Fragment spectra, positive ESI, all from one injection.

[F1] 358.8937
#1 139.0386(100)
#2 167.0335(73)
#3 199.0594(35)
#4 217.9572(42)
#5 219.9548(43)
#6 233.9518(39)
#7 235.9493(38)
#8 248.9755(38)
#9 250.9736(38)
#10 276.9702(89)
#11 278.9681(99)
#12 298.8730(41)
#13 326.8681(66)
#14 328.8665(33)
Likely inorganic or metal-containing ion. (p = 0.80). Eluted at 7.7 min.

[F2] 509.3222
#1 85.0283(9) [C4H5O2+]
#2 369.2390(14) [C22H34NaO3+]
#3 370.2428(3)
#4 507.3094(2)
#5 509.3226(100) [precursor]
Tentative composition C30H46NaO5+. (p = 0.84). Eluted at 15.7 min.

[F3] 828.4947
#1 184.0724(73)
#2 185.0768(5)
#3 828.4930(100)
Tentative composition C41H76NNaO12P+. Another ion of the same compound would help confirm this. (p = 0.64). Eluted at 15.0 min.

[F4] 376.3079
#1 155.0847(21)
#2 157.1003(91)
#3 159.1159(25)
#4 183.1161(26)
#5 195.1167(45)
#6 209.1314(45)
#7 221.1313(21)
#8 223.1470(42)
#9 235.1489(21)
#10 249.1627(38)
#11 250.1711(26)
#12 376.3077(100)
Tentative composition C28H39+. What was isolated is the M+1 isotope of that ion. (p = 0.79). Eluted at 15.1 min.

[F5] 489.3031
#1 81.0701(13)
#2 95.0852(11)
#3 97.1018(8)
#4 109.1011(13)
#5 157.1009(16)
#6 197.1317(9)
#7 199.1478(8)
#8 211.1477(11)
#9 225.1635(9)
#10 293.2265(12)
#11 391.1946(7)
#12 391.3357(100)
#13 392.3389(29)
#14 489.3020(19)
Fragments with one fitting formula: 157.1009 C12H13+, 109.1011 C8H13+, 95.0852 C7H11+, 81.0701 C6H9+. Formula: undetermined. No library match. Eluted at 12.1 min.

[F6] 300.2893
#1 69.0706(2) [C5H9+]
#2 81.0700(8) [C6H9+]
#3 83.0854(5) [C6H11+]
#4 95.0855(18) [C7H11+]
#5 109.1013(9) [C8H13+]
#6 123.1170(3) [C9H15+]
#7 282.2785(7) [C18H36NO+ (H2O lost)]
#8 283.2623(8) [C18H35O2+ (NH3 lost)]
#9 284.2662(2)
#10 300.2894(100) [precursor]
Likely Palmitoylethanolamide, CCCCCCCCCCCCCCCC(=O)NCCO or a close isomer (C18H37NO2, [M+H]+). Class: Organonitrogen compounds. (p = 0.73). Eluted at 11.8 min.
Candidates for C18H37NO2 [M+H]+, with the chance of each: Palmitoylethanolamide, CCCCCCCCCCCCCCCC(=O)NCCO, p=73%; 2-aminoethyl hexadecanoate, CCCCCCCCCCCCCCCC(=O)OCCN, p=4%; none of these, p=23%

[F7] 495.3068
#1 355.2234(14) [C21H32NaO3+]
#2 356.2270(4)
#3 495.3062(100) [precursor]
C29H44NaO5+; most likely C29H44O5 as [M+Na]+. No structure assigned. (p = 0.80). Eluted at 15.2 min.

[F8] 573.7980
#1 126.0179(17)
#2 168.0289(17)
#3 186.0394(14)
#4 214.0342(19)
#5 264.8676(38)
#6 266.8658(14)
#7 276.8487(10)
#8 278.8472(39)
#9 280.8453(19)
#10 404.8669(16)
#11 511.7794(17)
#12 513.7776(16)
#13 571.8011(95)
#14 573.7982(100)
Likely inorganic or metal-containing ion. (p = 0.65). Eluted at 7.4 min.

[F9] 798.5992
#1 86.0963(2)
#2 124.9997(3)
#3 150.0679(2)
#4 168.0777(34) [C5H15NO3P+]
#5 169.0807(3)
#6 184.0724(100) [C5H15NO4P+]
#7 185.0757(5)
#8 196.0726(5) [C6H15NO4P+]
#9 794.6063(2)
#10 795.6067(4)
#11 796.6141(4)
#12 798.5997(12) [precursor]
Tentative composition C45H85NO8P+. Class: Glycerophospholipids. (p = 0.89). Eluted at 17.7 min.

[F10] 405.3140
#1 109.1009(11) [C8H13+]
#2 157.1002(21) [C12H13+]
#3 183.1160(10) [C14H15+]
#4 195.1155(15) [C15H15+]
#5 209.1313(16) [C16H17+]
#6 211.1469(11) [C16H19+]
#7 223.1469(16) [C17H19+]
#8 235.1468(11) [C18H19+]
#9 239.1420(11) [C17H19O+]
#10 249.1621(13) [C19H21+]
#11 267.1733(13) [C19H23O+]
#12 389.3188(100)
#13 390.3220(17)
#14 405.3135(38) [precursor]
Tentative composition C29H41O+. (p = 0.83). Eluted at 16.5 min.

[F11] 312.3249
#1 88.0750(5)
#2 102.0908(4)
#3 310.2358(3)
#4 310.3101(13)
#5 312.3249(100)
C20H42NO+; most likely C20H41NO as [M+H]+. No structure assigned. Eluted at 16.7 min.

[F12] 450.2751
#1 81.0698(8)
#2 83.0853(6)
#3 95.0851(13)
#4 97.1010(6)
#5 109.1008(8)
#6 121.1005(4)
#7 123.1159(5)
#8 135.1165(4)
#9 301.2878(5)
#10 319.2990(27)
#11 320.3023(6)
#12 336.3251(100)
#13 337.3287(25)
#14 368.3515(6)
Fragments with one fitting formula: 109.1008 C8H13+, 97.1010 C7H13+, 95.0851 C7H11+, 83.0853 C6H11+, 81.0698 C6H9+. Formula: undetermined. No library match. Eluted at 16.0 min.

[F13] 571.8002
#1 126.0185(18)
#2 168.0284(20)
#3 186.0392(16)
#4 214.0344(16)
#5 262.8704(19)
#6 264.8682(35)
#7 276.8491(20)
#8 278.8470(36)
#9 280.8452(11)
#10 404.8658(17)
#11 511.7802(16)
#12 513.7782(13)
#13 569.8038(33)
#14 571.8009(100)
Likely inorganic or metal-containing ion. (p = 0.80). Eluted at 7.4 min.

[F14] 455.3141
#1 95.0853(15) [C7H11+]
#2 97.1014(6) [C7H13+]
#3 107.0852(8) [C8H11+]
#4 109.0641(11) [C7H9O+]
#5 109.1009(7) [C8H13+]
#6 121.1002(8) [C9H13+]
#7 123.1159(6) [C9H15+]
#8 133.0993(5)
#9 135.1156(7) [C10H15+]
#10 149.1315(8) [C11H17+]
#11 163.1474(5) [C12H19+]
#12 329.2457(100) [C22H33O2+]
#13 330.2502(23)
#14 347.2582(7) [C22H35O3+]
Tentative composition C29H43O4+. (p = 0.66). Eluted at 15.4 min.

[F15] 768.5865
#1 150.0668(3)
#2 168.0776(100) [C5H15NO3P+]
#3 169.0819(4)
#4 184.0726(19) [C5H15NO4P+]
#5 766.5723(5)
#6 768.5879(18) [precursor]
Probably LPC 36:4, C44H82NO7P, as [M+H]+. (p = 0.83). Eluted at 15.7 min.

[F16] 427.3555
#1 81.0698(8) [C6H9+]
#2 95.0849(17) [C7H11+]
#3 105.0689(7) [C8H9+]
#4 107.0851(8) [C8H11+]
#5 109.1006(12) [C8H13+]
#6 121.1004(11) [C9H13+]
#7 135.1160(9) [C10H15+]
#8 147.1166(9) [C11H15+]
#9 173.0958(8) [C12H13O+]
#10 175.1110(9) [C12H15O+]
#11 409.3464(24) [C29H45O+ (H2O lost)]
#12 410.3487(7)
#13 425.3403(59)
#14 427.3558(100) [precursor]
Composition C29H47O2+; not identified further. Class: Steroids and steroid derivatives. (p = 1.00). Eluted at 15.8 min.

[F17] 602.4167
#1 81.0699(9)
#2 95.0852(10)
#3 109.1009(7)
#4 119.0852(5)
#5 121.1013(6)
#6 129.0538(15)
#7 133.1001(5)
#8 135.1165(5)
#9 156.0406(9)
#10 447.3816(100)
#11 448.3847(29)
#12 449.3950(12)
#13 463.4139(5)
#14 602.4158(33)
Fragments with one fitting formula: 121.1013 C9H13+, 109.1009 C8H13+, 95.0852 C7H11+, 81.0699 C6H9+. Formula: undetermined. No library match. Eluted at 14.8 min.

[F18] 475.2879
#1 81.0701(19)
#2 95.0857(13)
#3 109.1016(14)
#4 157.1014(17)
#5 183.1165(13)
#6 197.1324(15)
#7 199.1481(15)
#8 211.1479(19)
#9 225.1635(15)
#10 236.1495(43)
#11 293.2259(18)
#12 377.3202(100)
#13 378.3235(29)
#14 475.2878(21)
Fragments with one fitting formula: 157.1014 C12H13+, 109.1016 C8H13+, 95.0857 C7H11+, 81.0701 C6H9+. Formula: undetermined. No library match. Eluted at 11.1 min.

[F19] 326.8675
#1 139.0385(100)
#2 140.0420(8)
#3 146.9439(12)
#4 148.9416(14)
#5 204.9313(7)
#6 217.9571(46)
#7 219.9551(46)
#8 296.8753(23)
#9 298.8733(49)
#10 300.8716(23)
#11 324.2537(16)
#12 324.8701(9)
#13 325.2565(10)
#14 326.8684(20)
Likely inorganic or metal-containing ion. (p = 0.80). Eluted at 7.7 min.

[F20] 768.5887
#1 150.0663(4)
#2 168.0777(100) [C5H15NO3P+]
#3 169.0805(5)
#4 184.0724(37) [C5H15NO4P+]
#5 768.5892(19) [precursor]
Probably LPC 36:4, C44H82NO7P, as [M+H]+. (p = 0.83). Eluted at 16.6 min.

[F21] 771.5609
#1 95.0858(4)
#2 104.1069(3)
#3 168.0778(38) [C5H15NO3P+]
#4 184.0728(100) [C5H15NO4P+]
#5 185.0772(4)
#6 196.0731(18) [C6H15NO4P+]
#7 243.2095(3)
#8 261.2216(6) [C18H29O+]
#9 313.2734(68) [C19H37O3+]
#10 314.2777(14)
#11 335.2567(4)
#12 591.4976(5)
#13 768.5917(6)
#14 769.5945(4)
Probably PC 34:4, C42H76NO8P, as [M+NH4]+. A better scan would help confirm this. (p = 0.74). Eluted at 17.8 min.

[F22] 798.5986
#1 86.0962(2)
#2 124.9993(3)
#3 168.0776(11) [C5H15NO3P+]
#4 184.0725(100) [C5H15NO4P+]
#5 185.0761(6)
#6 196.0725(5) [C6H15NO4P+]
#7 798.6001(12) [precursor]
Tentative composition C45H85NO8P+. Class: Glycerophospholipids. (p = 0.89). Eluted at 17.2 min.

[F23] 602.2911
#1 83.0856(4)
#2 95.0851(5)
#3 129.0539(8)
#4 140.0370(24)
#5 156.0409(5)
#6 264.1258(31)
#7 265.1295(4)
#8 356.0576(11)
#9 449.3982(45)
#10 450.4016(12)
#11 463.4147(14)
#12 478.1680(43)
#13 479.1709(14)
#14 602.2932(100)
Fragments with one fitting formula: 95.0851 C7H11+, 83.0856 C6H11+. Formula: undetermined. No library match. Eluted at 16.3 min.

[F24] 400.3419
#1 85.0288(48) [C4H5O2+]
#2 341.2687(4) [C20H37O4+ (C3H9N lost)]
#3 400.3419(100) [precursor]
Composition C23H46NO4+; not identified further. Class: Fatty Acyls. (p = 1.00). Eluted at 11.9 min.

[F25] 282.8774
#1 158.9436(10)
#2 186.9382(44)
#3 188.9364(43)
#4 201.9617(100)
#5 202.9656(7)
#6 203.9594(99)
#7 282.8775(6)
Likely inorganic or metal-containing ion. (p = 0.80). Eluted at 8.2 min.

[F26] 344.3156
#1 74.0600(6) [C3H8NO+]
#2 84.0810(5) [C5H10N+]
#3 95.0853(4) [C7H11+]
#4 98.0965(7) [C6H12N+]
#5 102.0555(6) [C4H8NO2+]
#6 266.2841(17) [C18H36N+ (C2H6O3 lost)]
#7 267.2880(5)
#8 326.3050(47) [C20H40NO2+ (H2O lost)]
#9 327.3087(10)
#10 344.3157(100) [precursor]
Probably Cer 20:0;O2, C20H41NO3, as [M+H]+. (p = 0.85). Eluted at 11.8 min.

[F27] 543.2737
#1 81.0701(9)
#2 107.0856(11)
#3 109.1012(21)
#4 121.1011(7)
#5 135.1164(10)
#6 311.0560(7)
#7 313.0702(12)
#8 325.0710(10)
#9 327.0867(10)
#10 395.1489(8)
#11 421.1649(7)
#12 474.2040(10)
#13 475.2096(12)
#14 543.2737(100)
Losses from the precursor: C5H8 to 475.2096. Fragments with one fitting formula: 135.1164 C10H15+, 121.1011 C9H13+, 109.1012 C8H13+, 107.0856 C8H11+, 81.0701 C6H9+. Formula candidates: C34H39O6+ (score 0.41, explains 95%). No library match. Eluted at 12.1 min.

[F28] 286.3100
#1 83.0858(4)
#2 268.2995(100) [C18H38N+ (H2O lost)]
#3 269.3036(19)
#4 286.3102(60) [precursor]
[M+H]+ of C18H39NO; a weak lead is 1-aminooctadecan-4-ol, CCCCCCCCCCCCCCC(O)CCCN or something close to it. (p = 0.53). Eluted at 11.7 min.

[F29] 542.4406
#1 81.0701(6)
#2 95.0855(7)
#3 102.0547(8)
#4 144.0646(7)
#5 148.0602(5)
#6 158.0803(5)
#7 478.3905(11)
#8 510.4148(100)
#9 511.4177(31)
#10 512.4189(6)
Losses from the precursor: CH4O to 510.4148. Fragments with one fitting formula: 144.0646 C6H10NO3+, 102.0547 C4H8NO2+, 95.0855 C7H11+, 81.0701 C6H9+. Formula: undetermined. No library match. Eluted at 18.4 min.

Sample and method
Species: Lamellodysidea (sponge)
Study design: Marine sponges of many genera from several tropical locations were profiled by LC-MS/MS to study bromotyrosine alkaloids and their link to the microbiome. The design is observational, comparing sponge genera, with technical replicate injections per specimen.
Sample metadata: material: frozen sponge tissue; extract: dichloromethane-methanol (1:1); setting: Solomon Islands; method: C18 reversed phase, positive ESI, Bruker ImpactII Qq-TOF
Title: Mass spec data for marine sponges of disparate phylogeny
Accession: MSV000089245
